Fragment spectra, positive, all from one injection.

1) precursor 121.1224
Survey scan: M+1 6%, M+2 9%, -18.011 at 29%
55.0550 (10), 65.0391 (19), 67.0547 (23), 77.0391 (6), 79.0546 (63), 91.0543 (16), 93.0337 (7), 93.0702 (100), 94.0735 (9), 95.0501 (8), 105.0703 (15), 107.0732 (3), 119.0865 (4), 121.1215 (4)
No annotation. Observed at 6.7 min. CE 40.

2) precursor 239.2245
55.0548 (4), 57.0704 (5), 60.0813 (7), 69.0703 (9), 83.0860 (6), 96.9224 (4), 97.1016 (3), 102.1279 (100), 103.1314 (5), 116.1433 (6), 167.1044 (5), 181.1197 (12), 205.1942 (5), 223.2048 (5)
Low-mass fragments fit 116.1433 C7H18N+, 102.1279 C6H16N+, 60.0813 C3H10N+. Observed at 6.7 min. CE 40.

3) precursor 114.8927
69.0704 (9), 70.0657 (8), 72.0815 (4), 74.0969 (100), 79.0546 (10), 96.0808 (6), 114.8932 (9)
No annotation. Observed at 6.7 min. CE 40.

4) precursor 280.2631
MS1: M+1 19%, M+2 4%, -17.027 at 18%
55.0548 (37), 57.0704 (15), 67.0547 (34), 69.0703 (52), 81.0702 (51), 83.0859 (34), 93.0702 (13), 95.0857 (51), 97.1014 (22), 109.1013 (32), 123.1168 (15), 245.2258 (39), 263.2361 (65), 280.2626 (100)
Ion formula C18H34NO+; adduct and structure open. Observed at 6.7 min. CE 40.
Peaks: 55.0548 C4H7+ | 57.0704 C4H9+ | 67.0547 C5H7+ | 69.0703 C5H9+ | 81.0702 C6H9+ | 83.0859 C6H11+ | 93.0702 C7H9+ | 95.0857 C7H11+ | 97.1014 C7H13+ | 109.1013 C8H13+ | 123.1168 C9H15+ | 245.2258 C18H29+ | 280.2626 precursor

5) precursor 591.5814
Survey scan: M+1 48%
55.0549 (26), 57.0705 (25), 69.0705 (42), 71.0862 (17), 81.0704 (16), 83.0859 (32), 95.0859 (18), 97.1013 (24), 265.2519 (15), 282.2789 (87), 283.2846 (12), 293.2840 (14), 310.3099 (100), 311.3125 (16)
Tentative composition C38H75N2O2+. Observed at 6.7 min. CE 40.
Peaks: 55.0549 C4H7+ | 57.0705 C4H9+ | 69.0705 C5H9+ | 71.0862 C5H11+ | 81.0704 C6H9+ | 83.0859 C6H11+ | 95.0859 C7H11+ | 97.1013 C7H13+ | 265.2519 C18H33O+ | 282.2789 C18H36NO+ | 293.2840 C20H37O+ | 310.3099 C20H40NO+

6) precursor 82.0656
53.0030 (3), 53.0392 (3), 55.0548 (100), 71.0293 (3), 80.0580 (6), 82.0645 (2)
Tentative composition C5H8N+. Observed at 6.7 min. CE 40.
Peaks: 55.0548 C4H7+

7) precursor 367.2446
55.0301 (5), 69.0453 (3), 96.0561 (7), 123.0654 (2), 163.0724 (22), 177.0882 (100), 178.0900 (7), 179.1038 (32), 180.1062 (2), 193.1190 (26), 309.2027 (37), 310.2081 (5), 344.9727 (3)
Low-mass fragments fit 96.0561 C4H6N3+. Ranked ion formulas (unconfirmed): C17H31N6O3+ (score 0.34, explains 61%). Observed at 6.7 min. CE 40.

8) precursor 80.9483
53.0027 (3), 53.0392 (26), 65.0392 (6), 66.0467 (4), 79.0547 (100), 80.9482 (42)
Unassigned. Observed at 6.7 min. CE 40.

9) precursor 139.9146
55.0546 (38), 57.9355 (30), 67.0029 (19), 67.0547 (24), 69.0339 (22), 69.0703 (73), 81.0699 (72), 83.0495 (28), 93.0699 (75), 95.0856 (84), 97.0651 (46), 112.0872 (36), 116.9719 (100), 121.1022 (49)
No annotation. Observed at 6.7 min. CE 40.

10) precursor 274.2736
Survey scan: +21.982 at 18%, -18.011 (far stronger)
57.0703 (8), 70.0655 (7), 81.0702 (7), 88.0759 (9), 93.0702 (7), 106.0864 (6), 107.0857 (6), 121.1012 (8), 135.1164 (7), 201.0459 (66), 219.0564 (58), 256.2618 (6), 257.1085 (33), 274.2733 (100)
Ion C16H36NO2+, likely [M+NH4]+ of C16H32O2; structure open. Much of the strong signal is not assigned to this ion. Observed at 6.7 min. CE 40.

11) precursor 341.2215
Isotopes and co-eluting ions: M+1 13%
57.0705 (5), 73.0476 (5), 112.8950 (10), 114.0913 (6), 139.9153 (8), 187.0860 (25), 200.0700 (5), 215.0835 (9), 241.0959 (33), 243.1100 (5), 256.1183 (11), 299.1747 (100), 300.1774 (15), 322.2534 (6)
Losses from the precursor: C3H6 to 299.1747. Low-mass fragments fit 114.0913 C6H12NO+, 57.0705 C4H9+. Observed at 6.7 min. CE 40.

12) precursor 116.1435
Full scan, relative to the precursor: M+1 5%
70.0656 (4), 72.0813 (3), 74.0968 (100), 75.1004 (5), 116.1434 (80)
Ion C7H18N+, likely [M+H]+ of C7H17N; structure open. Observed at 6.8 min. CE 40.
Peaks: 74.0968 C4H12N+ | 116.1434 precursor
Candidates for C7H17N [M+H]+, with the chance of each: 0.17 Butylisopropylamine, CCCCNC(C)C | 0.03 methanidyl(dipropyl)azanium, [CH2-][NH+](CCC)CCC | 0.80 something else

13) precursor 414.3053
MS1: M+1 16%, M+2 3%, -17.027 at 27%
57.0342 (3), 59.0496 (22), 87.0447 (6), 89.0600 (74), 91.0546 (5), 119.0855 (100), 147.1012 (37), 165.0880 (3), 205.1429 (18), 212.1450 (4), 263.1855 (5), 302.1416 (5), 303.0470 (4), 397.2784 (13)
Ion C19H44NO8+, likely [M+NH4]+ of C19H40O8; structure open. Observed at 6.8 min. CE 40.
Peaks: 59.0496 C3H7O+ | 87.0447 C4H7O2+ | 89.0600 C4H9O2+ | 91.0546 C7H7+ | 119.0855 C9H11+ | 147.1012 C7H15O3+ | 205.1429 C10H21O4+ | 397.2784 C19H41O8+

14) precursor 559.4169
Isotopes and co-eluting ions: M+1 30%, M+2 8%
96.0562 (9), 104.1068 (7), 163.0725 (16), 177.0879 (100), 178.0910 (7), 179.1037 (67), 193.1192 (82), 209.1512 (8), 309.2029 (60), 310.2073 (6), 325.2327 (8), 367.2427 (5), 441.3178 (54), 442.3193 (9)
Low-mass fragments fit 104.1068 C5H14NO+. Observed at 6.8 min. CE 40.

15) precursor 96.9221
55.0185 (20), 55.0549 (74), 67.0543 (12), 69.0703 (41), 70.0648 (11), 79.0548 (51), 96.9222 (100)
Unknown. Observed at 6.8 min. CE 40.

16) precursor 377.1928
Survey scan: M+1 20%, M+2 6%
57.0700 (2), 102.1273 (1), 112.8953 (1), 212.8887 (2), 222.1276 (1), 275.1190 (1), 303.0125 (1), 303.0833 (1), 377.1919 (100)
Ion formula C16H34KO7+; adduct and structure open. Another ion of the same compound would help confirm this. Observed at 6.8 min. CE 40.

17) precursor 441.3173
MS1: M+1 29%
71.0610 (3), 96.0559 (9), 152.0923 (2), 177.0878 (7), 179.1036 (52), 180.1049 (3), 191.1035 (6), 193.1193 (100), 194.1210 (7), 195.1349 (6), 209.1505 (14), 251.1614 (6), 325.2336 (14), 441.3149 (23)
Low-mass fragments fit 96.0559 C4H6N3+. Ranked ion formulas (unconfirmed): C21H41N6O4+ (score 0.30, explains 76%). Observed at 6.8 min. CE 40.

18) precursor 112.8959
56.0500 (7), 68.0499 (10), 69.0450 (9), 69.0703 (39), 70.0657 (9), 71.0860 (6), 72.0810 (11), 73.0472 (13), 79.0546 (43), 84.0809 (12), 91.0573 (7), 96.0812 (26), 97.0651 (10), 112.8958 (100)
No confident match or formula. Observed at 6.8 min. CE 40.

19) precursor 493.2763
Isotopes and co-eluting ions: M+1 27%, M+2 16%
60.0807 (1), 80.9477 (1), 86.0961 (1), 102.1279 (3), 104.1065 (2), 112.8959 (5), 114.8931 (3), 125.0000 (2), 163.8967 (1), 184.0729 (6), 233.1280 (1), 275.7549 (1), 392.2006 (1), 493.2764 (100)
Low-mass fragments fit 104.1065 C5H14NO+, 102.1279 C6H16N+, 86.0961 C5H12N+, 60.0807 C3H10N+. Observed at 6.8 min. CE 40.

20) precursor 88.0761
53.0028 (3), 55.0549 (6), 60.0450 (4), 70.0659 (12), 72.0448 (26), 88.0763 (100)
Ion C4H10NO+, likely [M+H]+ of C4H9NO; structure open. The spectrum may be mixed. Observed at 6.8 min. CE 40.
Peaks: 60.0450 C2H6NO+ | 70.0659 C4H8N+ | 72.0448 C3H6NO+ | 88.0763 precursor
Candidates for C4H9NO [M+H]+, with the chance of each: 0.18 Butyramide, CCCC(N)=O | 0.15 Dimethylacetamide, CC(=O)N(C)C | 0.06 Isobutyramide, CC(C)C(N)=O | 0.06 3-aminobut-3-en-1-ol, C=C(N)CCO | 0.55 something else

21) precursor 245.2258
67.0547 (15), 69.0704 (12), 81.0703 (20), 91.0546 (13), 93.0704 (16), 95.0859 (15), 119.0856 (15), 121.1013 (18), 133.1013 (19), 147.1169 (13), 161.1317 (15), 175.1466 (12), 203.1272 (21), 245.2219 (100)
Ion formula C18H29+; adduct and structure open. The spectrum may be mixed. Observed at 6.8 min. CE 40.
Peaks: 67.0547 C5H7+ | 69.0704 C5H9+ | 81.0703 C6H9+ | 91.0546 C7H7+ | 93.0704 C7H9+ | 95.0859 C7H11+ | 119.0856 C9H11+ | 121.1013 C9H13+ | 133.1013 C10H13+ | 147.1169 C11H15+ | 161.1317 C12H17+
Candidates for C18H30O [M+H-H2O]+, with the chance of each: 0.44 octadeca-7,9,12,15-tetraen-6-ol, CCC=CCC=CCC=CC=CC(O)CCCCC | 0.06 octadeca-3,6,10,12-tetraen-9-ol, CCC=CCC=CCC(O)C=CC=CCCCCC | 0.04 octadeca-4,6,9,12-tetraen-3-ol, CCCCCC=CCC=CCC=CC=CC(O)CC | 0.46 something else

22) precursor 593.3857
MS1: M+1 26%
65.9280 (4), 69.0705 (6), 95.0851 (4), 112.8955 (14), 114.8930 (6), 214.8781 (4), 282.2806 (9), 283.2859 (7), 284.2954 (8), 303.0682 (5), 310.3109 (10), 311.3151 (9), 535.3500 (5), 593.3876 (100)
Low-mass fragments fit 95.0851 C7H11+, 69.0705 C5H9+. Observed at 6.8 min. CE 40.

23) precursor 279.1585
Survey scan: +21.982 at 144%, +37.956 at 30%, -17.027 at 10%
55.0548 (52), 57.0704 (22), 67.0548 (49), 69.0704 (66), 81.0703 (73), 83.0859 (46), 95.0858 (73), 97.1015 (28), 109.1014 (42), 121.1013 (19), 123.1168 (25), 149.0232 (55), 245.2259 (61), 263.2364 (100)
Ion C16H23O4+, likely [M+H]+ of C16H22O4; structure open. Likely class: Benzene and substituted derivatives. Observed at 6.8 min. CE 40.
Peaks: 55.0548 C4H7+ | 57.0704 C4H9+ | 67.0548 C5H7+ | 69.0704 C5H9+ | 81.0703 C6H9+ | 83.0859 C6H11+ | 95.0858 C7H11+ | 97.1015 C7H13+ | 109.1014 C8H13+ | 121.1013 C9H13+ | 123.1168 C9H15+ | 149.0232 C8H5O3+
Candidates for C16H22O4 [M+H]+, with the chance of each: 0.30 Dibutyl phthalate, CCCCOC(=O)c1ccccc1C(=O)OCCCC | 0.11 Diisobutyl phthalate, CC(C)COC(=O)c1ccccc1C(=O)OCC(C)C | 0.59 something else

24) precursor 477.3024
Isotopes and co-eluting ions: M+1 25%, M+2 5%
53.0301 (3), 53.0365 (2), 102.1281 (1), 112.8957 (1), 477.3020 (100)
Ion formula C22H46NaO9+; adduct and structure open. Another ion of the same compound would help confirm this. Observed at 6.8 min. CE 40.

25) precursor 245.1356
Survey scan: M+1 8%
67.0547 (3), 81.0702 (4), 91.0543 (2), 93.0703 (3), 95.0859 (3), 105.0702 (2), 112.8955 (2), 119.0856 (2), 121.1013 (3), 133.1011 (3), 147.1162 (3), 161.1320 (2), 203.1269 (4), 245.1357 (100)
Low-mass fragments fit 161.1320 C12H17+, 133.1011 C10H13+, 121.1013 C9H13+, 119.0856 C9H11+, 105.0702 C8H9+, 95.0859 C7H11+, 93.0703 C7H9+, 91.0543 C7H7+, 81.0702 C6H9+, 67.0547 C5H7+. Observed at 6.8 min. CE 40.

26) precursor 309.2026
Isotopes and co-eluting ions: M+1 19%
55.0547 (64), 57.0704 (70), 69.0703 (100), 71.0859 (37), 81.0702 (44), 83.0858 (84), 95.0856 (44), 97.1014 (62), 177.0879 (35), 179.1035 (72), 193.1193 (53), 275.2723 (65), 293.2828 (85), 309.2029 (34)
Low-mass fragments fit 97.1014 C7H13+, 95.0856 C7H11+, 83.0858 C6H11+, 81.0702 C6H9+, 71.0859 C5H11+, 69.0703 C5H9+, 57.0704 C4H9+, 55.0547 C4H7+. Observed at 6.8 min. CE 40.

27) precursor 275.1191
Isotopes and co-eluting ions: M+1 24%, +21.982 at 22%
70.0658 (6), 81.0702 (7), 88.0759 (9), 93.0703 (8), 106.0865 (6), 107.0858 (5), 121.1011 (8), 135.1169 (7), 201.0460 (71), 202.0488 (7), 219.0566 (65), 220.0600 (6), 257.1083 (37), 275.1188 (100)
Losses from the precursor: H2O to 257.1083, C4H8 to 219.0566. Low-mass fragments fit 135.1169 C10H15+, 121.1011 C9H13+, 107.0858 C8H11+, 106.0865 C4H12NO2+, 93.0703 C7H9+, 88.0759 C4H10NO+, 81.0702 C6H9+. Observed at 6.8 min. CE 40.

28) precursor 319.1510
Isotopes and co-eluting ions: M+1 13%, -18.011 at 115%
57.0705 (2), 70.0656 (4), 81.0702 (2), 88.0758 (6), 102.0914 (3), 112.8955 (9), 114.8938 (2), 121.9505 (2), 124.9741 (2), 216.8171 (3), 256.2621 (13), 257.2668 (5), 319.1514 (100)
Low-mass fragments fit 102.0914 C5H12NO+, 88.0758 C4H10NO+, 81.0702 C6H9+, 70.0656 C4H8N+, 57.0705 C4H9+. Observed at 6.8 min. CE 40.

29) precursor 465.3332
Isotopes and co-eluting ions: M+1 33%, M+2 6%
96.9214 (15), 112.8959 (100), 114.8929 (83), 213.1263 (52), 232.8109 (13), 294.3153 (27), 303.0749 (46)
Ion formula C26H50KO4+; adduct and structure open. Another ion of the same compound would help confirm this. Observed at 6.8 min. CE 40.

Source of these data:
Organism: Homo sapiens
MS platform: Thermo Orbitrap Exploris 120
Material: whole blood
Method: positive ion mode, C18
Sample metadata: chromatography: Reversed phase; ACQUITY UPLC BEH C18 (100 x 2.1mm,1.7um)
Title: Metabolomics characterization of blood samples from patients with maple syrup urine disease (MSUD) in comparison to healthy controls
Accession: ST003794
